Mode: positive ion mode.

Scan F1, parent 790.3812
# abundant
387.179 [C22H27O6+] 105.070 [C8H9+] 409.163 [C24H25O6+]
# less abundant
121.064 [C8H9O+] 147.064 [C6H11O4+] 267.120 388.182 129.055 410.165 103.053 [C8H7+]
Call: C44H56NO12+; most likely C22H26O6 as [2M+NH4]+. No structure assigned. This ion alone may not settle the call. Eluted at 322 s.

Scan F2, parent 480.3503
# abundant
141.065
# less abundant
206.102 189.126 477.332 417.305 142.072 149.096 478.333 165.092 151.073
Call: Small ions: 149.096 C10H13O+, 141.065 C6H9N2O2+. Formula candidates: C20H46N7O6+ 0.17. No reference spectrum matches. Eluted at 325 s.

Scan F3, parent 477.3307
# abundant
141.065 [C6H9N2O2+]
# less abundant
477.331 [C27H45N2O5+ precursor] 417.307
# low abundance
142.066 206.100 462.342 475.341 418.315 189.128
Call: Ion formula probably C27H45N2O5+. A better scan would help confirm this. Eluted at 326 s.

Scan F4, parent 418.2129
# abundant
130.064 [C9H8N+] 289.154 [C16H21N2O3+] 301.157
# less abundant
229.135 285.122 [C16H17N2O3+] 381.309 302.157 145.100 [C11H13+] 147.115
# low abundance
255.213
Call: C25H28N3O3+; most likely C25H27N3O3 as [M+H]+. No structure assigned. A better scan would help confirm this. Eluted at 334 s.

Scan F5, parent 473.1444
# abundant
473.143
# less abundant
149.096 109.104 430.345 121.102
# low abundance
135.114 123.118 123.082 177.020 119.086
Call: Ion formula C22H27ClN2NaO6+; adduct and structure open. This ion alone may not settle the call. Eluted at 338 s.

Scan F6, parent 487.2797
# abundant
162.113 [C7H16NO3+]
# less abundant
205.160 219.172 189.161 175.147 [C13H19+] 196.060 [C9H10NO4+] 472.307 407.326 133.098 178.052
Call: Ion formula probably C27H39N2O6+. Eluted at 341 s.

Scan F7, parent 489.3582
# abundant
205.158 [C14H21O+] 219.174 [C15H23O+] 189.164 [C14H21+]
# less abundant
201.164 [C15H21+] 196.062 407.328 [C29H43O+ (loss of CH6O4)] 187.147 [C14H19+] 162.112 472.301 425.342 [C29H45O2+ (loss of CH2O2 + H2O)]
Call: Likely euscaphic acid, CC1CCC2(C(=O)O)CCC3(C)C(=CCC4C5(C)CC(O)C(O)C(C)(C)C5CCC43C)C2C1(C)O or a close isomer (C30H48O5, [M+H]+). Eluted at 342 s.
Candidates for C30H48O5 [M+H]+, with the chance of each: 23% euscaphic acid, CC1CCC2(C(=O)O)CCC3(C)C(=CCC4C5(C)CC(O)C(O)C(C)(C)C5CCC43C)C2C1(C)O; 7% arjunic acid, CC1(C)CCC2(C(=O)O)CCC3(C)C(=CCC4C5(C)CC(O)C(O)C(C)(C)C5CCC43C)C2C1O; 4% CC(C(=O)O)C1(O)CCC2C3=CCC4C5(C)CC(O)C(O)C(C)(C)C5CCC4(C)C3(C)CCC21C; 4% CC1(C)CCC2(C(=O)O)CCC3(C)C(=CCC4C5(C)CC(O)C(O)C(C)(C)C5CCC43C)C2(O)C1; 62% not listed

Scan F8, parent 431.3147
# abundant
271.205 [C19H27O+] 253.196
# less abundant
289.215 [C19H29O2+] 147.117 [C11H15+] 159.116 [C12H15+] 273.221 [C19H29O+] 147.080 [C10H11O+] 272.209 161.132 [C12H17+] 173.095 [C12H13O+]
Call: C27H43O4+; most likely C27H42O4 as [M+H]+. No structure assigned. Eluted at 343 s.

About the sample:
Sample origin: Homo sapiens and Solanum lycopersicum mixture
Mass spectrometer: maXis
Sample: extract: 70/30 methanol/water, SPE Oasis HLB; serum percent: 25; material: mixture of human serum (NIST SRM 1950), human fecal extracts and tomato seedling extract
Project: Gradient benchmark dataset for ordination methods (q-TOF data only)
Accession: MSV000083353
